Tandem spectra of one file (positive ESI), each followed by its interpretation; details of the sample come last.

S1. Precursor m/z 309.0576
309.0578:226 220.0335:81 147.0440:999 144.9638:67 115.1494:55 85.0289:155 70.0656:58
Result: By mass alone: 85.0289 C4H5O2+, 70.0656 C4H8N+. Formula candidates: C10H17N2O5S2+ 0.09. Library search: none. Eluted at 2.3 min.

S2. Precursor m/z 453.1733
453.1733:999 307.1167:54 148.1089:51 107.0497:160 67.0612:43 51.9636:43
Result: Ion formula probably C20H30NaO10+. Confidence 0.50. Eluted at 2.8 min.
Peak assignments: 453.1733 C20H30NaO10+ precursor | 307.1167 C14H20NaO6+ loss of C6H10O4 | 107.0497 C7H7O+

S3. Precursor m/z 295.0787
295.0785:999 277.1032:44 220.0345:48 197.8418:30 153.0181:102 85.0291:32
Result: Ion formula probably C12H16NaO7+. Confidence 0.68. Eluted at 2.3 min.
Candidates for C12H16O7 [M+Na]+, with the chance of each: COc1cc(C(=O)OC(CO)CO)cc(OC)c1O, p=0.13 | 2-(2-methoxyethoxy)ethyl 3,4,5-trihydroxybenzoate, COCCOCCOC(=O)c1cc(O)c(O)c(O)c1, p=0.05 | not listed, p=0.82
Peak assignments: 295.0785 C12H16NaO7+ precursor | 220.0345 C9H9NaO5+• | 153.0181 C7H5O4+ loss of C5H11NaO3 | 85.0291 C4H5O2+

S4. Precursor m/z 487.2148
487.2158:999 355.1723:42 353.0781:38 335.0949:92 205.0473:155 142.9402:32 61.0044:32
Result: Ion formula probably C21H36NaO11+. Confidence 0.75. Eluted at 3.0 min.
Candidates for C21H36O11 [M+Na]+, with the chance of each: C=CC1(C)CCC(C(C)(C)OC2OC(COC3OCC(O)(CO)C3O)C(O)C(O)C2O)O1, p=0.09 | CC1(C)C2CC(OC3OC(CO)C(OC4OCC(O)(CO)C4O)C(O)C3O)C1(C)CC2O, p=0.04 | CC1(C)C2CC(OC3OC(COC4OCC(O)(CO)C4O)C(O)C(O)C3O)C1(C)CC2O, p=0.04 | not listed, p=0.83
Peak assignments: 487.2158 C21H36NaO11+ precursor | 355.1723 C16H28NaO7+ loss of C5H8O4 | 335.0949 C11H20NaO10+ loss of C10H16O | 205.0473 C9H10NaO4+

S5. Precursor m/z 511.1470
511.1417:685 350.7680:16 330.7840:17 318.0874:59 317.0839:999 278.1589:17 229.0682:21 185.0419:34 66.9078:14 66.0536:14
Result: Formula candidates: C25H27N4O4S2+ 0.10; C19H28N4NaO9S+ 0.09. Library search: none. Eluted at 2.4 min.

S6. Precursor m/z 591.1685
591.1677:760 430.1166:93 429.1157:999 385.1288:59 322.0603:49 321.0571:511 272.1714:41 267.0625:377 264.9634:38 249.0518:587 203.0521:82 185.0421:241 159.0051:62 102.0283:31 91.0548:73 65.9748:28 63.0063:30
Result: Tentatively O=C(OCc1ccccc1)c1c(OC2OC(CO)C(O)C(O)C2O)cccc1OC1OC(CO)C(O)C(O)C1O or a related isomer (C26H32O14, [M+Na]+). Class: Organooxygen compounds. Confidence 0.51. Eluted at 2.1 min.
Candidates for C26H32O14 [M+Na]+, with the chance of each: O=C(OCc1ccccc1)c1c(OC2OC(CO)C(O)C(O)C2O)cccc1OC1OC(CO)C(O)C(O)C1O, p=0.23 | O=C(OCc1ccccc1)c1cccc(OC2OC(CO)C(O)C(O)C2O)c1OC1OC(CO)C(O)C(O)C1O, p=0.11 | not listed, p=0.66
Peak assignments: 591.1677 C26H32NaO14+ precursor | 429.1157 C20H22NaO9+ loss of C6H10O5 | 385.1288 C21H21O7+ | 267.0625 C14H12NaO4+ | 249.0518 C14H10NaO3+ | 203.0521 C6H12NaO6+ | 185.0421 C6H10NaO5+ | 159.0051 C7H4NaO3+ | 91.0548 C7H7+

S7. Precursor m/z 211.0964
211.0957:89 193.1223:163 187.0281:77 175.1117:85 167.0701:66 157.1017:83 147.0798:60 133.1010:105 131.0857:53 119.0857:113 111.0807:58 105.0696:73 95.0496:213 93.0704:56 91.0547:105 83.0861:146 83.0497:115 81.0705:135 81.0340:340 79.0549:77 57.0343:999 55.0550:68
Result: Ion C11H15O4+, likely [M+H]+ of C11H14O4; structure open. Confidence 0.81. Eluted at 2.8 min.
Peak assignments: 211.0957 C11H15O4+ precursor | 167.0701 C9H11O3+ loss of C2H4O | 147.0798 C10H11O+ loss of CH2O2 + H2O | 133.1010 C10H13+ loss of CH2O4 | 131.0857 C10H11+ loss of CH4O4 | 119.0857 C9H11+ loss of C2H4O4 | 111.0807 C7H11O+ loss of C4H4O3 | 105.0696 C8H9+ loss of C3H6O4 | 95.0496 C6H7O+ loss of C5H8O3 | 93.0704 C7H9+ loss of C4H6O4 | 91.0547 C7H7+ loss of C4H8O4 | 83.0861 C6H11+ loss of C5H4O4 | 83.0497 C5H7O+ loss of C6H8O3 | 81.0705 C6H9+ loss of C5H6O4 | 81.0340 C5H5O+ loss of C6H10O3 | 79.0549 C6H7+ loss of C5H8O4 | 57.0343 C3H5O+ loss of C8H10O3 | 55.0550 C4H7+ loss of C7H8O4

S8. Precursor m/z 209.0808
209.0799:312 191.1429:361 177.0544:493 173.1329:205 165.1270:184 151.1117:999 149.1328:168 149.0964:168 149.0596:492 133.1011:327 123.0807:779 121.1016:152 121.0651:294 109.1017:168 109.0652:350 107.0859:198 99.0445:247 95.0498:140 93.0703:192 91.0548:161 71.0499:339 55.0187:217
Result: Ion formula C11H13O4+; adduct and structure open. Confidence 1.00. Eluted at 3.1 min.
Peak assignments: 209.0799 C11H13O4+ precursor | 177.0544 C10H9O3+ loss of CH4O | 149.0596 C9H9O2+ loss of C2H4O2 | 123.0807 C8H11O+ loss of C3H2O3 | 121.1016 C9H13+ loss of C2O4 | 121.0651 C8H9O+ loss of C3H4O3 | 109.1017 C8H13+ loss of C3O4 | 109.0652 C7H9O+ loss of C4H4O3 | 107.0859 C8H11+ loss of C3H2O4 | 99.0445 C5H7O2+ loss of C6H6O2 | 95.0498 C6H7O+ loss of C5H6O3 | 93.0703 C7H9+ loss of C4H4O4 | 91.0548 C7H7+ loss of C4H6O4 | 71.0499 C4H7O+ loss of C7H6O3 | 55.0187 C3H3O+ loss of C8H10O3

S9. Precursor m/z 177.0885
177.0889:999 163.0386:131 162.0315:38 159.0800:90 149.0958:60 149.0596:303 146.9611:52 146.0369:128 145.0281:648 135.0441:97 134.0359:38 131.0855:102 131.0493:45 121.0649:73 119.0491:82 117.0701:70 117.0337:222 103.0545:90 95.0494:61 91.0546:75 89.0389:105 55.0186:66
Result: Ion formula probably C9H14NaO2+. Another ion of the same compound would help confirm this. Eluted at 2.4 min.

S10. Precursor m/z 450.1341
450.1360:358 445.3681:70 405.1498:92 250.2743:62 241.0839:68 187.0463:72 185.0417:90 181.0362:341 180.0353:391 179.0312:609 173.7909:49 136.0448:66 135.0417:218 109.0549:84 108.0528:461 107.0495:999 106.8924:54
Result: By mass alone: 107.0495 C7H7O+. No formula scored well. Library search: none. Eluted at 2.9 min.

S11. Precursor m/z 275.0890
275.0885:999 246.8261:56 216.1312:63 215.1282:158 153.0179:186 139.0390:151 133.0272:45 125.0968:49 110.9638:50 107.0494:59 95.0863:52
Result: Ion C13H16NaO5+, likely [M+Na]+ of C13H16O5; structure open. Another ion of the same compound would help confirm this. Confidence 0.81. Eluted at 2.7 min.
Peak assignments: 275.0885 C13H16NaO5+ precursor | 153.0179 C7H5O4+ loss of C6H11NaO | 139.0390 C7H7O3+ loss of C6H9NaO2 | 125.0968 C8H13O+ loss of C5H3NaO4 | 107.0494 C7H7O+ loss of C6H9NaO4 | 95.0863 C7H11+ loss of C6H5NaO5

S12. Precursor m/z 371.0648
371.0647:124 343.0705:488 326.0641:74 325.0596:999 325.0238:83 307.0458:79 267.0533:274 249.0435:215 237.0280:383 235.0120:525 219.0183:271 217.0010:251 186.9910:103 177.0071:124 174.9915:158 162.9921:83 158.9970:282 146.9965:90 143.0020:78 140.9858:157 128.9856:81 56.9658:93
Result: Reads as metal adduct ion. Confidence 0.85. Eluted at 0.8 min.

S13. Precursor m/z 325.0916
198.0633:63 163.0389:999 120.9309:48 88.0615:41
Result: Ion formula probably C15H17O8+. Confidence 0.88. Eluted at 2.7 min.
Candidates for C15H18O9 [M+H-H2O]+, with the chance of each: Caffeic acid hexoside, O=C(C=Cc1ccc(O)c(O)c1)OC1OC(CO)C(O)C(O)C1O, p=0.10 | not listed, p=0.90
Peak assignments: 163.0389 C9H7O3+ loss of C6H10O5

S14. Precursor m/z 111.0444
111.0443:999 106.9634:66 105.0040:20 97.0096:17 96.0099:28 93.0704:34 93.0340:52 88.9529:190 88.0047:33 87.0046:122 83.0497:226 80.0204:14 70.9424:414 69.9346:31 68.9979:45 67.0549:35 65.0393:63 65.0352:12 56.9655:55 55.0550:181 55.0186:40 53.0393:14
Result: Ion formula C6H7O2+; adduct and structure open. Eluted at 1.0 min.

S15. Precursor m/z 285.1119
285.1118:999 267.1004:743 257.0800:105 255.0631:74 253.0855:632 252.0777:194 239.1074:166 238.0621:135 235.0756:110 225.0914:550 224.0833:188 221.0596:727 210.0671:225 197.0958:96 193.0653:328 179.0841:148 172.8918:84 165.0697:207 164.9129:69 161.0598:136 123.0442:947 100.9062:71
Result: Tentatively guaiacyl chalcone, COc1cc(C=CC(O)c2ccc(O)c(OC)c2)ccc1O (C17H18O5, [M+H-H2O]+). Confidence 0.61. Eluted at 2.6 min.
Candidates for C17H18O5 [M+H-H2O]+, with the chance of each: guaiacyl chalcone, COc1cc(C=CC(O)c2ccc(O)c(OC)c2)ccc1O, p=0.61 | not listed, p=0.39
Peak assignments: 285.1118 C17H17O4+ precursor | 253.0855 C16H13O3+ loss of CH4O | 252.0777 C16H12O3+• | 239.1074 C16H15O2+ loss of CH2O2 | 238.0621 C15H10O3+• | 235.0756 C16H11O2+ loss of CH6O2 | 225.0914 C15H13O2+ loss of C2H4O2 | 224.0833 C15H12O2+• | 221.0596 C15H9O2+ loss of C2H8O2 | 210.0671 C14H10O2+• | 197.0958 C14H13O+ loss of C3H4O3 | 193.0653 C14H9O+ loss of C3H8O3 | 165.0697 C13H9+ loss of C4H8O4 | 161.0598 C10H9O2+ loss of C7H8O2 | 123.0442 C7H7O2+ loss of C10H10O2

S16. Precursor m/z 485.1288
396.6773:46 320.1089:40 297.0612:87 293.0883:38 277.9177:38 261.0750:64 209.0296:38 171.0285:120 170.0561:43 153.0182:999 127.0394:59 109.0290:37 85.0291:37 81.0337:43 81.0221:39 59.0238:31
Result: Tentatively COc1cc(O)cc(OC)c1OC1OC(COC(=O)c2cc(O)c(O)c(O)c2)C(O)C(O)C1O or a related isomer (C21H24O13, [M+H]+). Class: Organooxygen compounds. Confidence 0.52. Eluted at 2.3 min.
Peak assignments: 297.0612 C13H13O8+ loss of C8H12O5 | 171.0285 C7H7O5+ | 153.0182 C7H5O4+ | 127.0394 C6H7O3+ | 81.0337 C5H5O+

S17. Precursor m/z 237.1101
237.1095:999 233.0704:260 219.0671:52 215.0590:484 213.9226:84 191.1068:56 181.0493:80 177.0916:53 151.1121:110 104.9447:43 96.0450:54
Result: Ion formula probably C11H18NaO4+. Another ion of the same compound would help confirm this. Eluted at 2.8 min.

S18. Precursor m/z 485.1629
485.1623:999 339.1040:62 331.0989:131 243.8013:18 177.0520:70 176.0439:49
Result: Ion C20H30NaO12+, likely [M+Na]+ of C20H30O12; structure open. Eluted at 2.5 min.

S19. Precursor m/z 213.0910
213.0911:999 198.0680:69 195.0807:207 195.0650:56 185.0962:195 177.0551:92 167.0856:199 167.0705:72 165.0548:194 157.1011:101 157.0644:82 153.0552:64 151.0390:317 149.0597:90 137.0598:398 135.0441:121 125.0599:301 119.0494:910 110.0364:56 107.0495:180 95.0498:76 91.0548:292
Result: Ion C14H13O2+, likely [M+H]+ of C14H12O2; structure open. Confidence 0.73. Eluted at 0.8 min.
Candidates for C14H12O2 [M+H]+, with the chance of each: stilbene-4,4'-diol, Oc1ccc(C=Cc2ccc(O)cc2)cc1, p=0.18 | 4-(2,3-dihydro-1-benzofuran-2-yl)phenol, Oc1ccc(C2Cc3ccccc3O2)cc1, p=0.03 | not listed, p=0.79
Peak assignments: 213.0911 C14H13O2+ precursor | 195.0807 C14H11O+ loss of H2O | 185.0962 C13H13O+ loss of CO | 167.0856 C13H11+ loss of CH2O2 | 157.1011 C12H13+ loss of C2O2 | 157.0644 C11H9O+ loss of C3H4O | 149.0597 C9H9O2+ loss of C5H4 | 137.0598 C8H9O2+ loss of C6H4 | 135.0441 C8H7O2+ loss of C6H6 | 125.0599 C7H9O2+ loss of C7H4 | 119.0494 C8H7O+ loss of C6H6O | 107.0495 C7H7O+ loss of C7H6O | 95.0498 C6H7O+ loss of C8H6O | 91.0548 C7H7+ loss of C7H6O2

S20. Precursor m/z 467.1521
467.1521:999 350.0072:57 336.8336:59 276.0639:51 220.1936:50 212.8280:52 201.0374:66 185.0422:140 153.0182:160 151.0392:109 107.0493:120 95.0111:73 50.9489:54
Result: Ion formula probably C20H28NaO11+. Confidence 0.74. Eluted at 2.8 min.
Candidates for C20H28O11 [M+Na]+, with the chance of each: COC1OC2COC(c3ccccc3)OC2C(OC2OC(CO)C(O)C(O)C2O)C1O, p=0.08 | CC(=O)OC(C(=O)OCc1ccc(OC2OC(CO)C(O)C(O)C2O)cc1)C(C)(C)O, p=0.04 | not listed, p=0.88
Peak assignments: 467.1521 C20H28NaO11+ precursor | 201.0374 C6H10NaO6+ | 185.0422 C6H10NaO5+ | 153.0182 C7H5O4+ | 151.0392 C8H7O3+ | 107.0493 C7H7O+ | 95.0111 C3H4NaO2+

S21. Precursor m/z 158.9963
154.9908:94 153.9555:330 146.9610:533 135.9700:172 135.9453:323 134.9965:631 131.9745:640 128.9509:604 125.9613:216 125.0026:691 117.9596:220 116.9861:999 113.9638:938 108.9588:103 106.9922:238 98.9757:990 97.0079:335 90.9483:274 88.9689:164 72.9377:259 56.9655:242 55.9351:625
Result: Reads as inorganic or metal-containing ion. Confidence 0.65. Eluted at 1.9 min.

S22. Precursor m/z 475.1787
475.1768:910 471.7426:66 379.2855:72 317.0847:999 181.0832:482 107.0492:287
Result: Ion formula probably C19H32NaO12+. Confidence 0.87. Eluted at 2.6 min.
Candidates for C19H32O12 [M+Na]+, with the chance of each: CC(OC1OC(COC2OCC(O)(CO)C2O)C(O)C(O)C1O)C1CC(=O)OC1(C)C, p=0.05 | OCCC12CCC(OC3OCC(O)C(O)C3OC3OC(CO)C(O)C(O)C3O)(CC1)O2 (in silico), p=0.05 | not listed, p=0.90
Peak assignments: 475.1768 C19H32NaO12+ precursor | 317.0847 C11H18NaO9+ loss of C8H14O3 | 181.0832 C8H14NaO3+ | 107.0492 C7H7O+

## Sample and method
Instrument: Q Exactive
This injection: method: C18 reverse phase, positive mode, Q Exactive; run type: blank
Project: ONR Primary - Stool and Plasma
Accession: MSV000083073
